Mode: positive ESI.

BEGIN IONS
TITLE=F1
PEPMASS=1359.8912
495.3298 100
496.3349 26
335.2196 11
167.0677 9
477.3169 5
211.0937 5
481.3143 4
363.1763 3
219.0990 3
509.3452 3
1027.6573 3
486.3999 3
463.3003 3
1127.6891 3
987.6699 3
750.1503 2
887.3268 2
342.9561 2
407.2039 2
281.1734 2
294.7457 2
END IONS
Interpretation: Ion formula probably C74H128NaO20+. Confidence 0.61. Retention 21.0 min.
Peak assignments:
167.0677 C7H12NaO3+
335.2196 C18H32NaO4+
477.3169 C35H41O+
Candidates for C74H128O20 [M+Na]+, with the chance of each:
Misakinolide A, COC1CC(C)OC(CCC(C)C(O)C(C)C2OC(=O)C(C)=CCC(O)CC3C=CCC(CC(OC)C(C)C(O)CC(O)C(C)C(C(C)C(O)C(C)CCC4CC(OC)CC(C)O4)OC(=O)C(C)=CCC(O)CC4C=CCC(CC(OC)C(C)C(O)CC(O)C2C)O4)O3)C1 (30%)
not listed (70%)

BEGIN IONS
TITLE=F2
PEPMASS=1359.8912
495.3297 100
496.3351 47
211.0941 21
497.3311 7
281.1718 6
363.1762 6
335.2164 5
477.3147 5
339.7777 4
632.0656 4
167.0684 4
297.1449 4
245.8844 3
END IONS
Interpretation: Ion formula probably C74H128NaO20+. Confidence 0.61. Retention 21.1 min.
Peak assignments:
167.0684 C7H12NaO3+
211.0941 C9H16NaO4+
363.1762 C27H23O+
Candidates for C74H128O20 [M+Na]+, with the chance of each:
Misakinolide A, COC1CC(C)OC(CCC(C)C(O)C(C)C2OC(=O)C(C)=CCC(O)CC3C=CCC(CC(OC)C(C)C(O)CC(O)C(C)C(C(C)C(O)C(C)CCC4CC(OC)CC(C)O4)OC(=O)C(C)=CCC(O)CC4C=CCC(CC(OC)C(C)C(O)CC(O)C2C)O4)O3)C1 (30%)
not listed (70%)

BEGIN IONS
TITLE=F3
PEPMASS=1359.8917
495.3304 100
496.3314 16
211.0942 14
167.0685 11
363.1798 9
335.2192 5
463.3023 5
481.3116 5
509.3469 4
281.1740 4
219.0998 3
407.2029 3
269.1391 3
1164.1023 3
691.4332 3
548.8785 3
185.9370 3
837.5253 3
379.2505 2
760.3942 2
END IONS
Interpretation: Ion formula probably C74H128NaO20+. Confidence 0.61. Retention 21.1 min.
Peak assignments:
167.0685 C7H12NaO3+
211.0942 C9H16NaO4+
335.2192 C18H32NaO4+
363.1798 C18H28NaO6+
463.3023 C34H39O+
495.3304 C26H48NaO7+
Candidates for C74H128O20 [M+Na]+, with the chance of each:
Misakinolide A, COC1CC(C)OC(CCC(C)C(O)C(C)C2OC(=O)C(C)=CCC(O)CC3C=CCC(CC(OC)C(C)C(O)CC(O)C(C)C(C(C)C(O)C(C)CCC4CC(OC)CC(C)O4)OC(=O)C(C)=CCC(O)CC4C=CCC(CC(OC)C(C)C(O)CC(O)C2C)O4)O3)C1 (30%)
not listed (70%)

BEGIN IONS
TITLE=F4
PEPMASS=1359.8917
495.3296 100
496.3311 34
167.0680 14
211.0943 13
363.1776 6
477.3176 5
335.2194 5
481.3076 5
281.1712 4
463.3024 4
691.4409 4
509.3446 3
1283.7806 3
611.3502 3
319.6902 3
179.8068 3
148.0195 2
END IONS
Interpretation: Ion formula probably C74H128NaO20+. Confidence 0.61. Retention 21.1 min.
Peak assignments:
167.0680 C7H12NaO3+
211.0943 C9H16NaO4+
335.2194 C18H32NaO4+
477.3176 C35H41O+
481.3076 C32H42NaO2+
Candidates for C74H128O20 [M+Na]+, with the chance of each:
Misakinolide A, COC1CC(C)OC(CCC(C)C(O)C(C)C2OC(=O)C(C)=CCC(O)CC3C=CCC(CC(OC)C(C)C(O)CC(O)C(C)C(C(C)C(O)C(C)CCC4CC(OC)CC(C)O4)OC(=O)C(C)=CCC(O)CC4C=CCC(CC(OC)C(C)C(O)CC(O)C2C)O4)O3)C1 (30%)
not listed (70%)

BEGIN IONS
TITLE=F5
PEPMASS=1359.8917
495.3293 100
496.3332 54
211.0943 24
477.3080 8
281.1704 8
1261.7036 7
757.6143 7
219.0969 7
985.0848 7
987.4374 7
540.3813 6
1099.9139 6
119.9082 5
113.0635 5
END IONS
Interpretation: Likely formula C74H128O20 ([M+Na]+, ion C74H128NaO20+). A better scan would help confirm this. Confidence 0.72. Retention 21.1 min.
Peak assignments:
211.0943 C9H16NaO4+
477.3080 C24H45O9+
496.3332 C33H45NaO2+•
Candidates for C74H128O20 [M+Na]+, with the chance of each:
Misakinolide A, COC1CC(C)OC(CCC(C)C(O)C(C)C2OC(=O)C(C)=CCC(O)CC3C=CCC(CC(OC)C(C)C(O)CC(O)C(C)C(C(C)C(O)C(C)CCC4CC(OC)CC(C)O4)OC(=O)C(C)=CCC(O)CC4C=CCC(CC(OC)C(C)C(O)CC(O)C2C)O4)O3)C1 (35%)
not listed (65%)

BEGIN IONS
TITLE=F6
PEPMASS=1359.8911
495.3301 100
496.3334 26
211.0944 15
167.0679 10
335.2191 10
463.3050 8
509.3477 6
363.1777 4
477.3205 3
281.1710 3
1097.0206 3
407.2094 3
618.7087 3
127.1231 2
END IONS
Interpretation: Ion formula probably C74H128NaO20+. Confidence 0.61. Retention 21.1 min.
Peak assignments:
167.0679 C7H12NaO3+
211.0944 C9H16NaO4+
335.2191 C18H32NaO4+
363.1777 C18H28NaO6+
463.3050 C25H44NaO6+
495.3301 C26H48NaO7+
Candidates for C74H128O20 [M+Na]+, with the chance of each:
Misakinolide A, COC1CC(C)OC(CCC(C)C(O)C(C)C2OC(=O)C(C)=CCC(O)CC3C=CCC(CC(OC)C(C)C(O)CC(O)C(C)C(C(C)C(O)C(C)CCC4CC(OC)CC(C)O4)OC(=O)C(C)=CCC(O)CC4C=CCC(CC(OC)C(C)C(O)CC(O)C2C)O4)O3)C1 (30%)
not listed (70%)

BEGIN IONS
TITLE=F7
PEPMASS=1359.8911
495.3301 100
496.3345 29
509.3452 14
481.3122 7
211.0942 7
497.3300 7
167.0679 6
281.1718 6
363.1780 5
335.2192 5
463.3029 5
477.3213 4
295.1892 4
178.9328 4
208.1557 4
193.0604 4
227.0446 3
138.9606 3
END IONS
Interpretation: Ion formula probably C74H128NaO20+. Confidence 0.61. Retention 21.1 min.
Peak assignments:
167.0679 C7H12NaO3+
211.0942 C9H16NaO4+
335.2192 C18H32NaO4+
363.1780 C18H28NaO6+
481.3122 C34H41O2+
495.3301 C26H48NaO7+
497.3300 C31H45O5+
Candidates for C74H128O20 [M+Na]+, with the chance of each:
Misakinolide A, COC1CC(C)OC(CCC(C)C(O)C(C)C2OC(=O)C(C)=CCC(O)CC3C=CCC(CC(OC)C(C)C(O)CC(O)C(C)C(C(C)C(O)C(C)CCC4CC(OC)CC(C)O4)OC(=O)C(C)=CCC(O)CC4C=CCC(CC(OC)C(C)C(O)CC(O)C2C)O4)O3)C1 (30%)
not listed (70%)

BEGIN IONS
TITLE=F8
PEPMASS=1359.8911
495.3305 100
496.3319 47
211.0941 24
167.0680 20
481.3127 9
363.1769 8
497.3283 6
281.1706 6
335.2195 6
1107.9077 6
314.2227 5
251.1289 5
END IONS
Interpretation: Ion formula probably C74H128NaO20+. Confidence 0.61. Retention 21.1 min.
Peak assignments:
167.0680 C7H12NaO3+
211.0941 C9H16NaO4+
251.1289 C14H19O4+
335.2195 C18H32NaO4+
363.1769 C27H23O+
481.3127 C34H41O2+
495.3305 C26H48NaO7+
497.3283 C31H45O5+
Candidates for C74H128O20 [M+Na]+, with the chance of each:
Misakinolide A, COC1CC(C)OC(CCC(C)C(O)C(C)C2OC(=O)C(C)=CCC(O)CC3C=CCC(CC(OC)C(C)C(O)CC(O)C(C)C(C(C)C(O)C(C)CCC4CC(OC)CC(C)O4)OC(=O)C(C)=CCC(O)CC4C=CCC(CC(OC)C(C)C(O)CC(O)C2C)O4)O3)C1 (30%)
not listed (70%)

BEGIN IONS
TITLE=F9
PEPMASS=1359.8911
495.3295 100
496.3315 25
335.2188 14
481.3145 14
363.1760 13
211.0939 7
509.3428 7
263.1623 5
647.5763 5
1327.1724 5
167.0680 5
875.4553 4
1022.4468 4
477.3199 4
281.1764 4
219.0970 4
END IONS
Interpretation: Ion formula probably C74H128NaO20+. Confidence 0.61. Retention 21.2 min.
Peak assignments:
167.0680 C7H12NaO3+
263.1623 C14H24NaO3+
363.1760 C27H23O+
481.3145 C25H46NaO7+
Candidates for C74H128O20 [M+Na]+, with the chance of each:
Misakinolide A, COC1CC(C)OC(CCC(C)C(O)C(C)C2OC(=O)C(C)=CCC(O)CC3C=CCC(CC(OC)C(C)C(O)CC(O)C(C)C(C(C)C(O)C(C)CCC4CC(OC)CC(C)O4)OC(=O)C(C)=CCC(O)CC4C=CCC(CC(OC)C(C)C(O)CC(O)C2C)O4)O3)C1 (30%)
not listed (70%)

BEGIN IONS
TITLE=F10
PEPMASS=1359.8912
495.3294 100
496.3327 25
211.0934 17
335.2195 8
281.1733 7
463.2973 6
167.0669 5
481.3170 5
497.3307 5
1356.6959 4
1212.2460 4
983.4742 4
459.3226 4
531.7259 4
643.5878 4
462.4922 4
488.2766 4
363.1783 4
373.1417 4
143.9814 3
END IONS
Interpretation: Ion formula probably C74H128NaO20+. Confidence 0.61. Retention 21.2 min.
Peak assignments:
281.1733 C14H26NaO4+
335.2195 C18H32NaO4+
Candidates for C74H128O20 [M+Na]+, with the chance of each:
Misakinolide A, COC1CC(C)OC(CCC(C)C(O)C(C)C2OC(=O)C(C)=CCC(O)CC3C=CCC(CC(OC)C(C)C(O)CC(O)C(C)C(C(C)C(O)C(C)CCC4CC(OC)CC(C)O4)OC(=O)C(C)=CCC(O)CC4C=CCC(CC(OC)C(C)C(O)CC(O)C2C)O4)O3)C1 (30%)
not listed (70%)

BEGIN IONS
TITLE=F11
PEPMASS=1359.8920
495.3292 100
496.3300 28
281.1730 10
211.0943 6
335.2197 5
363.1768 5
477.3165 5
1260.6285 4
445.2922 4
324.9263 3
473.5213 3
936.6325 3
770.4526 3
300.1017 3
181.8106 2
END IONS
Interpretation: Ion formula probably C74H128NaO20+. Confidence 0.61. Retention 21.3 min.
Peak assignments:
211.0943 C9H16NaO4+
281.1730 C14H26NaO4+
335.2197 C18H32NaO4+
363.1768 C27H23O+
Candidates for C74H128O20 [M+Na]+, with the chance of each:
Misakinolide A, COC1CC(C)OC(CCC(C)C(O)C(C)C2OC(=O)C(C)=CCC(O)CC3C=CCC(CC(OC)C(C)C(O)CC(O)C(C)C(C(C)C(O)C(C)CCC4CC(OC)CC(C)O4)OC(=O)C(C)=CCC(O)CC4C=CCC(CC(OC)C(C)C(O)CC(O)C2C)O4)O3)C1 (30%)
not listed (70%)

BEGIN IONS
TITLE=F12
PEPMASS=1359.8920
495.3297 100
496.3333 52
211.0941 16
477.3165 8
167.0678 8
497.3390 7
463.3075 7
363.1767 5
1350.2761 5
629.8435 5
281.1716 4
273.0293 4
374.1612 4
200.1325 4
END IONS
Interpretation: Ion formula probably C74H128NaO20+. Confidence 0.61. Retention 21.3 min.
Peak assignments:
167.0678 C7H12NaO3+
211.0941 C9H16NaO4+
363.1767 C27H23O+
463.3075 C27H43O6+
496.3333 C33H45NaO2+•
Candidates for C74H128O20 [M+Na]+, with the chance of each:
Misakinolide A, COC1CC(C)OC(CCC(C)C(O)C(C)C2OC(=O)C(C)=CCC(O)CC3C=CCC(CC(OC)C(C)C(O)CC(O)C(C)C(C(C)C(O)C(C)CCC4CC(OC)CC(C)O4)OC(=O)C(C)=CCC(O)CC4C=CCC(CC(OC)C(C)C(O)CC(O)C2C)O4)O3)C1 (30%)
not listed (70%)

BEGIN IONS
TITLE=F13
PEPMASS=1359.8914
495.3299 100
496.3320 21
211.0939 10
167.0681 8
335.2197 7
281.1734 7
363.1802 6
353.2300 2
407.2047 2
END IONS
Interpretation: Ion formula probably C74H128NaO20+. Confidence 0.61. Retention 21.3 min.
Peak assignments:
167.0681 C7H12NaO3+
281.1734 C14H26NaO4+
335.2197 C18H32NaO4+
Candidates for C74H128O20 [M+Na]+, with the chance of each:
Misakinolide A, COC1CC(C)OC(CCC(C)C(O)C(C)C2OC(=O)C(C)=CCC(O)CC3C=CCC(CC(OC)C(C)C(O)CC(O)C(C)C(C(C)C(O)C(C)CCC4CC(OC)CC(C)O4)OC(=O)C(C)=CCC(O)CC4C=CCC(CC(OC)C(C)C(O)CC(O)C2C)O4)O3)C1 (30%)
not listed (70%)

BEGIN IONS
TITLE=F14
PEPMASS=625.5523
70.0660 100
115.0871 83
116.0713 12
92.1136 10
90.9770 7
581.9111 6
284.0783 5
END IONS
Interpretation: Likely formula C37H72N2O5 ([M+H]+, ion C37H73N2O5+). Class: Carboxylic acids and derivatives. Confidence 0.99. Retention 21.3 min.
Peak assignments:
70.0660 C4H8N+
115.0871 C5H11N2O+
116.0713 C5H10NO2+
Candidates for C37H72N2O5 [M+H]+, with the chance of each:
Ornithine-containing lipid, CC(C)CCCCCCCCCCCC(=O)OC(CCCCCCCCCCCC(C)C)CC(=O)NC(CCCN)C(=O)O (13%)
5-amino-2-(9-decanoyloxydocosanoylamino)pentanoic acid, CCCCCCCCCCCCCC(CCCCCCCC(=O)NC(CCCN)C(=O)O)OC(=O)CCCCCCCCC (3%)
CCCCCCCCCCCCCCCC(=O)OC(CCCCCCCC)CCCCCCC(=O)NC(CCCN)C(=O)O (3%)
not listed (81%)

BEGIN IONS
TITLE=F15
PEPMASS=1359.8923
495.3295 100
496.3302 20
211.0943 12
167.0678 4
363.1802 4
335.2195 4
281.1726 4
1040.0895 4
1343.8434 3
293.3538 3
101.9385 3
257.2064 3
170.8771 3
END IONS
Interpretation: Ion formula probably C74H128NaO20+. Confidence 0.61. Retention 21.4 min.
Peak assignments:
167.0678 C7H12NaO3+
211.0943 C9H16NaO4+
335.2195 C18H32NaO4+
Candidates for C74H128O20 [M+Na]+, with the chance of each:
Misakinolide A, COC1CC(C)OC(CCC(C)C(O)C(C)C2OC(=O)C(C)=CCC(O)CC3C=CCC(CC(OC)C(C)C(O)CC(O)C(C)C(C(C)C(O)C(C)CCC4CC(OC)CC(C)O4)OC(=O)C(C)=CCC(O)CC4C=CCC(CC(OC)C(C)C(O)CC(O)C2C)O4)O3)C1 (30%)
not listed (70%)

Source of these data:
Species: Theonella swinhoei
Mass spectrometer: Q Exactive
Preparation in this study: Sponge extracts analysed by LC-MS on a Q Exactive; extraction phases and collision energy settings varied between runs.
Project: Theonella swinhoei (white chemotype)
Repository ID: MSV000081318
